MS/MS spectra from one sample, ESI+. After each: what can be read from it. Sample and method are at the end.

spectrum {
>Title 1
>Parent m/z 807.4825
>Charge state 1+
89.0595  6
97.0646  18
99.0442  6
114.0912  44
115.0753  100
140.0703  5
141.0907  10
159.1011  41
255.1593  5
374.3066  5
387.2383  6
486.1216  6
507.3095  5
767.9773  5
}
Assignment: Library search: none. No formula scored well. Low-mass fragments fit 159.1011 C8H15O3+, 141.0907 C8H13O2+, 115.0753 C6H11O2+, 114.0912 C6H12NO+, 99.0442 C5H7O2+, 97.0646 C6H9O+, 89.0595 C4H9O2+. Eluted at 358 s.

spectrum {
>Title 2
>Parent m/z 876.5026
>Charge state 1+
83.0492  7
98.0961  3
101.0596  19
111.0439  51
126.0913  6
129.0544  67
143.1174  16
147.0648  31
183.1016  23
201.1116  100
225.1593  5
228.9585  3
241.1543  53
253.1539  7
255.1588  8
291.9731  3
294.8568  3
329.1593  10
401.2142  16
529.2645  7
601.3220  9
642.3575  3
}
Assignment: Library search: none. No formula scored well. Low-mass fragments fit 143.1174 C7H15N2O+, 129.0544 C6H9O3+, 126.0913 C7H12NO+, 111.0439 C6H7O2+, 101.0596 C5H9O2+, 83.0492 C5H7O+. Eluted at 365 s.

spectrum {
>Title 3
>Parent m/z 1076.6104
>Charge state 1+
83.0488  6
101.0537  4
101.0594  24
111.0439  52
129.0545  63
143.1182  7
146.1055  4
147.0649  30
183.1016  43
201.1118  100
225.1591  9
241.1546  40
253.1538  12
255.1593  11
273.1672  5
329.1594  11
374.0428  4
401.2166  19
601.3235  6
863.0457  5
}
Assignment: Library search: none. No formula scored well. Low-mass fragments fit 147.0649 C6H11O4+, 143.1182 C7H15N2O+, 129.0545 C6H9O3+, 111.0439 C6H7O2+, 101.0594 C5H9O2+, 83.0488 C5H7O+. Eluted at 393 s.

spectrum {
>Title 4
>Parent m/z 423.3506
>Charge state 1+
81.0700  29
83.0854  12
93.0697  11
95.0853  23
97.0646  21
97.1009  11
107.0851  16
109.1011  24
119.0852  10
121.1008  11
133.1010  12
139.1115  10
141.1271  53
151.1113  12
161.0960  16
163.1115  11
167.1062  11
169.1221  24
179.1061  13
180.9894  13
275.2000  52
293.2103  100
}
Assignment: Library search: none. No formula scored well. Low-mass fragments fit 169.1221 C10H17O2+, 163.1115 C11H15O+, 151.1113 C10H15O+, 141.1271 C9H17O+, 139.1115 C9H15O+, 133.1010 C10H13+, 121.1008 C9H13+, 119.0852 C9H11+, 109.1011 C8H13+, 107.0851 C8H11+, 97.1009 C7H13+, 97.0646 C6H9O+, 95.0853 C7H11+, 93.0697 C7H9+, 83.0854 C6H11+, 81.0700 C6H9+. Eluted at 415 s.

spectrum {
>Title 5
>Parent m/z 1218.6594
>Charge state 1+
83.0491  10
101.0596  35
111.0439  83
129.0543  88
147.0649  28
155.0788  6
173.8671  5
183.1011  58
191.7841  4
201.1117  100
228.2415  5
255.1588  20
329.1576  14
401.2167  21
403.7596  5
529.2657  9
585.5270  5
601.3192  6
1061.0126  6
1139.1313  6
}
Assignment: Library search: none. No formula scored well. Low-mass fragments fit 147.0649 C6H11O4+, 129.0543 C6H9O3+, 111.0439 C6H7O2+, 101.0596 C5H9O2+, 83.0491 C5H7O+. Eluted at 434 s.

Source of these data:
Source given for the study: Homo sapiens
Acquired on: Q Exactive
Setting: house
Extract: ethanol
Material: surface swab
Study: Homechem LCMS data
Repository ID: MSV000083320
